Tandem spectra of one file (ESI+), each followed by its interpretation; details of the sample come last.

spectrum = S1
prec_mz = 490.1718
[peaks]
224.106[999] <C15H14NO+>
242.117[506] <C15H16NO2+>
105.034[392] <C7H5O+>
225.109[170]
243.120[68]
END
Ion formula probably C24H28NO10+. Observed at 177 s.

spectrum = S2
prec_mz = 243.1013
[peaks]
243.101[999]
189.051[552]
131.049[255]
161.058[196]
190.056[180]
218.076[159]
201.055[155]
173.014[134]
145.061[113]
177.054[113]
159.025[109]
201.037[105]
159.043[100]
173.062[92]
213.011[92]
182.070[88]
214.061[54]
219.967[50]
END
Ion formula C15H15O3+; adduct and structure open. Observed at 167 s.

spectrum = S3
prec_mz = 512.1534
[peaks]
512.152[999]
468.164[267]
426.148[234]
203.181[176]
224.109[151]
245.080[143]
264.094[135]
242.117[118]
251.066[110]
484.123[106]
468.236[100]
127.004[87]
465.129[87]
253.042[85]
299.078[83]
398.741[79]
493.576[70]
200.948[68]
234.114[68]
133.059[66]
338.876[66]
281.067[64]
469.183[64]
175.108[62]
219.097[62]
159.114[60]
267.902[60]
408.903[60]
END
Ion formula probably C24H27NNaO10+. A better scan would help confirm this. Observed at 179 s.

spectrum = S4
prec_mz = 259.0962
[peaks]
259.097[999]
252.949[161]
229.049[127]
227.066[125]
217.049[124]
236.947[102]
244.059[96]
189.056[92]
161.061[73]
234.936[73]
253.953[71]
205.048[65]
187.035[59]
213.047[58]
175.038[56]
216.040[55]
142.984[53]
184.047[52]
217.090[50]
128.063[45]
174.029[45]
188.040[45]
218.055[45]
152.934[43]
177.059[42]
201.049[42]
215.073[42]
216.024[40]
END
Ion formula probably C15H15O4+. Observed at 164 s.

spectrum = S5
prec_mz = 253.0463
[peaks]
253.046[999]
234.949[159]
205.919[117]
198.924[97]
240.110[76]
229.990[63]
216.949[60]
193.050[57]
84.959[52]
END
Ion formula C13H10NaO4+; adduct and structure open. Another ion of the same compound would help confirm this. Observed at 178 s.

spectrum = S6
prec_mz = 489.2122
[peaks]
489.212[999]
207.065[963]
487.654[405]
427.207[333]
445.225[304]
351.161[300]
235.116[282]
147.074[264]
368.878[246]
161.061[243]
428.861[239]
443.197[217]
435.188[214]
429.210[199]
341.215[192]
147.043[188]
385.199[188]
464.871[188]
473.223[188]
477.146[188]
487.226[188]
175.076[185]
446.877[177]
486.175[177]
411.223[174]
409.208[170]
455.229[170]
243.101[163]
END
Ion formula probably C26H33O9+. A better scan would help confirm this. Much of the strong signal is not assigned to this ion. Observed at 165 s.

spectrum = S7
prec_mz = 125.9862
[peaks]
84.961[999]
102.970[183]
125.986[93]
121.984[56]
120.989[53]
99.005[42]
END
Reads as calcium adduct ion (CaC3H4NO2+). A better scan would help confirm this. Observed at 176 s.

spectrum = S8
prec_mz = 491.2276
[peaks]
207.066[999] <C11H11O4+>
491.226[489] <C26H35O9+ precursor>
175.038[300] <C10H7O3+>
409.109[230]
208.069[174]
161.061[166] <C10H9O2+>
413.201[152]
341.209[148] <C22H29O3+>
369.204[144] <C23H29O4+>
411.212[138]
367.193[129]
429.228[127] <C25H33O6+ (loss of CH2O3)>
369.115[118] <C17H21O9+>
445.221[117] <C25H33O7+ (loss of CH2O2)>
147.064[98] <C6H11O4+>
473.220[90] <C26H33O8+ (loss of H2O)>
455.205[80] <C26H31O7+ (loss of 2 H2O)>
385.201[73] <C23H29O5+>
427.207[58] <C25H31O6+ (loss of CH2O2 + H2O)>
281.154[57] <C19H21O2+>
127.039[54] <C6H7O3+>
323.197[53] <C22H27O2+>
187.077[51]
85.028[49] <C4H5O2+>
368.197[49]
162.065[46]
440.122[46]
175.073[45]
END
Ion formula probably C26H35O9+. Observed at 166 s.

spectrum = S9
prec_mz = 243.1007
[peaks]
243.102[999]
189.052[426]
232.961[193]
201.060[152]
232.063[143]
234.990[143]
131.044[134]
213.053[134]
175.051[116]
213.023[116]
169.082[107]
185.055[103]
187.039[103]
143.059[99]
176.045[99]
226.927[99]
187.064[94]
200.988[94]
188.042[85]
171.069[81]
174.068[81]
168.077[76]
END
Ion formula C15H15O3+; adduct and structure open. A better scan would help confirm this. Much of the strong signal is not assigned to this ion. Observed at 170 s.

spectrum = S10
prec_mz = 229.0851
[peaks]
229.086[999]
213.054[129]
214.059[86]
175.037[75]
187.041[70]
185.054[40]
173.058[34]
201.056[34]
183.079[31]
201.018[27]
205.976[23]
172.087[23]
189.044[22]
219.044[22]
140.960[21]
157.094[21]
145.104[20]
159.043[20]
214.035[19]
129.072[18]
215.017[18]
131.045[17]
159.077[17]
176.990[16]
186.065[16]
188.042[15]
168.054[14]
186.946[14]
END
Ion formula C14H13O3+; adduct and structure open. Observed at 162 s.

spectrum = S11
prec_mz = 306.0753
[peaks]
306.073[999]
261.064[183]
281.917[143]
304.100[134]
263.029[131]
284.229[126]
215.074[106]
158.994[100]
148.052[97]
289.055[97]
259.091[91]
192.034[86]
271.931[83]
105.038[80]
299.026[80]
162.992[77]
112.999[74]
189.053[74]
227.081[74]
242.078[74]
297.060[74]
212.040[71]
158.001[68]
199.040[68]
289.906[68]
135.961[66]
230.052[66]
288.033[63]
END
Ion formula probably C16H13NNaO4+. Another ion of the same compound would help confirm this. Observed at 175 s.

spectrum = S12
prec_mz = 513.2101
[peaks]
513.208[999] <C26H34NaO9+ precursor>
469.220[106] <C25H34NaO7+ (loss of CO2)>
495.195[70] <C26H32NaO8+ (loss of H2O)>
399.176[59] <C21H28NaO6+>
245.078[46] <C12H14NaO4+>
400.195[42]
451.220[42]
417.187[39]
229.083[32] <C12H14NaO3+>
203.177[29]
201.167[29]
270.981[29]
496.191[27]
201.204[25]
429.028[24]
429.111[22] <C20H22NaO9+ (loss of C6H12)>
399.122[22]
177.069[21] <C14H9+>
447.147[21]
344.957[21]
146.069[20]
267.064[20]
326.901[20]
343.182[19]
401.185[19]
81.069[18] <C6H9+>
413.165[18]
481.057[18]
END
Ion formula probably C26H34NaO9+. A better scan would help confirm this. Observed at 184 s.

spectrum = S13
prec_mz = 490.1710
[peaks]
224.106[999] <C15H14NO+>
242.117[662] <C15H16NO2+>
105.033[243] <C7H5O+>
243.117[121] <C19H15+>
225.110[107]
464.877[41]
END
Likely formula C24H27NO10 ([M+H]+, ion C24H28NO10+). Observed at 179 s.
Structure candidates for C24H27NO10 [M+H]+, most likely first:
- 19% O=C(O)CC(=O)OCC1OC(OC(CNC(=O)c2ccccc2)c2ccccc2)C(O)C(O)C1O (in silico)
- 81% not listed

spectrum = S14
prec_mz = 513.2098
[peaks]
513.210[999] <C26H34NaO9+ precursor>
399.177[112]
495.201[109] <C26H32NaO8+ (loss of H2O)>
469.220[108] <C25H34NaO7+ (loss of CO2)>
451.209[51] <C25H32NaO6+ (loss of CH2O3)>
201.164[47] <C15H21+>
417.191[43]
400.180[26]
145.101[20] <C11H13+>
470.221[19]
203.184[18]
202.169[17]
133.047[16]
439.209[16] <C24H32NaO6+ (loss of C2H2O3)>
95.050[15] <C6H7O+>
496.198[14]
427.207[14] <C23H32NaO6+ (loss of C3H2O3)>
159.113[13]
452.215[13]
115.038[13] <C5H7O3+>
333.199[13]
161.061[12]
401.176[11]
204.185[11]
265.093[10] <C10H17O8+>
495.119[10]
97.028[10] <C5H5O2+>
355.186[10] <C20H28NaO4+>
END
Ion formula probably C26H34NaO9+. Observed at 182 s.

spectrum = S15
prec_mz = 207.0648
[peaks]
207.065[999] <C11H11O4+ precursor>
175.038[418] <C10H7O3+ (loss of CH4O)>
147.044[198] <C9H7O2+ coumaroyl acylium>
119.049[120] <C8H7O+ (loss of C3H4O3)>
184.969[88]
91.054[61] <C7H7+ benzyl/tropylium>
176.041[40]
84.958[40]
145.028[33] <C9H5O2+ (loss of C2H6O2)>
118.041[31]
127.077[21]
138.970[21]
148.048[21]
135.043[20] <C8H7O2+ (loss of C3H4O2)>
157.040[20]
174.037[19]
147.113[18]
END
Likely Sinapic acid, COc1cc(C=CC(=O)O)cc(OC)c1O (C11H12O5, [M+H-H2O]+). Class: Cinnamic acids and derivatives. Observed at 166 s.
Structure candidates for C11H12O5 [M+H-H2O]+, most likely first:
- 81% Sinapic acid, COc1cc(C=CC(=O)O)cc(OC)c1O
- 19% not listed

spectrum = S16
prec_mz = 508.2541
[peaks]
473.214[999] <C26H33O8+ (loss of H2O + NH3)>
427.209[561] <C25H31O6+ (loss of CH7NO3)>
413.197[400] <C24H29O6+ (loss of C2H9NO3)>
377.193[359] <C21H29O6+>
157.102[351] <C12H13+>
409.206[351]
431.204[351] <C24H31O7+ (loss of C2H7NO2)>
197.096[343] <C14H13O+>
385.206[339]
411.219[314] <C25H31O5+ (loss of CH7NO4)>
161.055[305]
135.076[301]
159.082[301]
429.223[293] <C25H33O6+ (loss of CH5NO3)>
437.205[281]
201.127[277] <C14H17O+>
333.189[264] <C16H29O7+>
455.219[260]
187.116[256]
321.183[256]
258.152[252]
438.205[248]
369.205[239] <C23H29O4+>
297.159[231]
453.224[231]
243.179[227]
317.140[223] <C18H21O5+>
290.174[219] <C17H24NO3+>
END
Ion formula probably C26H38NO9+. Observed at 183 s.

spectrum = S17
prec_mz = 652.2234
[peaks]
224.109[999]
337.103[556]
242.118[519] <C15H16NO2+>
338.105[351]
201.049[179]
490.167[175]
365.134[155]
476.579[149]
556.007[142]
341.053[129]
649.256[129]
189.090[126] <C12H13O2+>
597.194[122]
127.042[119]
114.063[116]
121.104[116]
574.055[116]
560.187[112]
616.199[112] <C30H34NO13+ (loss of 2 H2O)>
379.225[106] <C25H31O3+>
455.219[106]
217.086[99] <C13H13O3+>
473.216[99] <C26H33O8+>
473.322[99]
497.884[99]
603.278[99]
650.120[99]
157.098[96]
END
Ion formula probably C30H38NO15+. Another ion of the same compound would help confirm this. Observed at 163 s.

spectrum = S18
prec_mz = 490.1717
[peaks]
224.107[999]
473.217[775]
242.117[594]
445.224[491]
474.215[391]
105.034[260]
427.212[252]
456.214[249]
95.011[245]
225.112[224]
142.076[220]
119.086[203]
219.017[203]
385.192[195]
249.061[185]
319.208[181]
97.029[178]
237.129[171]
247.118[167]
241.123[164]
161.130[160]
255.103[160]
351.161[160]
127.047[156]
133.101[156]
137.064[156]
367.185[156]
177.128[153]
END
Ion formula probably C24H28NO10+. A better scan would help confirm this. Observed at 181 s.

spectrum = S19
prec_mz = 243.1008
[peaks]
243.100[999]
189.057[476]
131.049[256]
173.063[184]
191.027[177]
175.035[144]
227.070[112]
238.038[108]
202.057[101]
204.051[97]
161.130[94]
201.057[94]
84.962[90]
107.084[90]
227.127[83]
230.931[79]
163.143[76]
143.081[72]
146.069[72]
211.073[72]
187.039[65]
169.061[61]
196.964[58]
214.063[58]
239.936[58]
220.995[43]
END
Ion formula C15H15O3+; adduct and structure open. Observed at 171 s.

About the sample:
Organism or sample type: Citrus sinensis
Acquired on: maXis 4G
Preparation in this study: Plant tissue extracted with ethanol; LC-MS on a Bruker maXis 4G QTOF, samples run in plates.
Hlb disease rating: 3
Strain: Parson Brown
Genotype: rootstock: Sour Orange
Material: Roots
Health: Sick
Project: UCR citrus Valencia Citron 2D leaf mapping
